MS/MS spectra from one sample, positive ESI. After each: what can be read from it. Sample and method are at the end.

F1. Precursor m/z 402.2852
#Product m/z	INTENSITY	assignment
60.0451	0.469	C2H6NO+
67.0549	0.132	C5H7+
81.0704	0.179	C6H9+
88.0397	0.130	C3H6NO2+
93.0704	0.068	C7H9+
95.0858	0.167	C7H11+
106.0502	1.000	C3H8NO3+
109.1016	0.092	C8H13+
220.0822	0.242	C8H14NO6+ (loss of C13H26)
366.2634	0.091	C21H36NO4+ (loss of 2 H2O)
Best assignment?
Ion C21H40NO6+, likely [M+H]+ of C21H39NO6; structure open. Retention time: 4.4 min.

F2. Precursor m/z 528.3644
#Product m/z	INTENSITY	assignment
70.0658	0.210	C4H8N+
84.0449	0.177	C4H6NO+
102.0552	0.225	C4H8NO2+
115.0868	1.000	C5H11N2O+
126.8453	0.033
130.0497	0.121	C5H8NO3+
226.1185	0.035
265.1760	0.037
266.2461	0.050
309.7326	0.035
What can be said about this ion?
Tentative composition C27H50N3O7+. Retention time: 4.4 min.

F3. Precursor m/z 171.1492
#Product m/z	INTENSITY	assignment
55.0549	0.112	C4H7+ (loss of C5H12N2O)
69.0704	0.051	C5H9+ (loss of C4H10N2O)
72.0450	0.940	C3H6NO+ (loss of C6H13N)
83.0861	0.257	C6H11+ (loss of C3H8N2O)
89.0714	1.000	C3H9N2O+ (loss of C6H10)
100.1126	0.111	C6H14N+ (loss of C3H5NO)
148.9770	0.033
171.1492	0.947	precursor
Annotation?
Ion C9H19N2O+, likely [M+H]+ of C9H18N2O; structure open. Retention time: 4.4 min.
Chance of each structure for C9H18N2O [M+H]+: 3-Cyclohexyl-1,1-dimethylurea, CN(C)C(=O)NC1CCCCC1: 28%; not listed: 72%

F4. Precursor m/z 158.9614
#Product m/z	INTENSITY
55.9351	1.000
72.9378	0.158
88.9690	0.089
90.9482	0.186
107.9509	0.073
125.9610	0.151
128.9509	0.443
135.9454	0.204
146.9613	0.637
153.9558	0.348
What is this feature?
Likely inorganic or metal-containing ion. Retention time: 4.5 min.

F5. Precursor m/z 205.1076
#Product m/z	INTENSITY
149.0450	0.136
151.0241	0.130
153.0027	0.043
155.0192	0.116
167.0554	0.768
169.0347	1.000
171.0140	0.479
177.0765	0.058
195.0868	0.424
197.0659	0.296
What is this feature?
Mass differences fit C4H8 to 149.0450. Fragments with one fitting formula: 149.0450 C5H9O5+. Retention time: 4.5 min.

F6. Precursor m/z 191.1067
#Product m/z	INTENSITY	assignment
91.0547	0.040	C7H7+ benzyl/tropylium
116.9662	0.050
117.0701	0.158	C9H9+ (loss of C3H6O2)
131.0494	0.100	C9H7O+ (loss of C3H8O)
139.9826	0.082
145.1012	1.000	C11H13+ (loss of CH2O2)
155.0856	0.032
167.9771	0.084
173.0962	0.393	C12H13O+ (loss of H2O)
191.1061	0.081	precursor
Annotation?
[M+H]+ of C12H14O2, probably Butylphthalide, CCCCC1OC(=O)c2ccccc21. Retention time: 4.6 min.
Chance of each structure for C12H14O2 [M+H]+: Butylphthalide, CCCCC1OC(=O)c2ccccc21: 74%; not listed: 26%

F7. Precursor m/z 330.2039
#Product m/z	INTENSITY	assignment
71.0496	0.094	C4H7O+
81.0702	0.100	C6H9+
83.0860	0.094	C6H11+
95.0861	0.119	C7H11+
109.1017	0.170	C8H13+
123.1164	0.095	C9H15+
175.1488	0.119	C13H19+ (loss of C5H10NNaO3)
183.1742	0.646	C12H23O+ (loss of C6H6NNaO2)
211.1698	0.126	C13H23O2+ (loss of C5H6NNaO)
330.2036	1.000	precursor
Annotation?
Ion C18H29NNaO3+, likely [M+Na]+ of C18H29NO3; structure open. Another ion of the same compound would help confirm this. Retention time: 4.6 min.

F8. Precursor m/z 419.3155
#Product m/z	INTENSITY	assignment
57.0705	0.535	C4H9+
71.0861	1.000	C5H11+
85.1017	0.441	C6H13+
135.1551	0.033
149.0233	0.827	C8H5O3+
218.9722	0.128
220.0328	0.033
220.0842	0.071
220.1052	0.081
303.3159	0.043
Which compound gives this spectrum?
Ion C26H43O4+, likely [M+H]+ of C26H42O4; structure open. Retention time: 4.6 min.
Chance of each structure for C26H42O4 [M+H]+: Diisononyl phthalate, CC(C)CCCCCCOC(=O)c1ccccc1C(=O)OCCCCCCC(C)C: 30%; Bis(3,5,5-trimethylhexyl) phthalate, CC(CCOC(=O)c1ccccc1C(=O)OCCC(C)CC(C)(C)C)CC(C)(C)C: 5%; bis(2,4-dimethylheptyl) benzene-1,2-dicarboxylate, CCCC(C)CC(C)COC(=O)c1ccccc1C(=O)OCC(C)CC(C)CCC: 3%; not listed: 62%

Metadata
The study covers: Botrytis cinerea, Bacillus subtilis
Mass spectrometer: Q Exactive HF
Preparation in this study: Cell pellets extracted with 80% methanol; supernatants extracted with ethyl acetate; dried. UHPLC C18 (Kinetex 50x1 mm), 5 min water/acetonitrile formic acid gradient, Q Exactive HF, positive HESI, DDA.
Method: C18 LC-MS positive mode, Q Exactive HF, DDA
Data set: Botrytis-Bacillus - Interaction
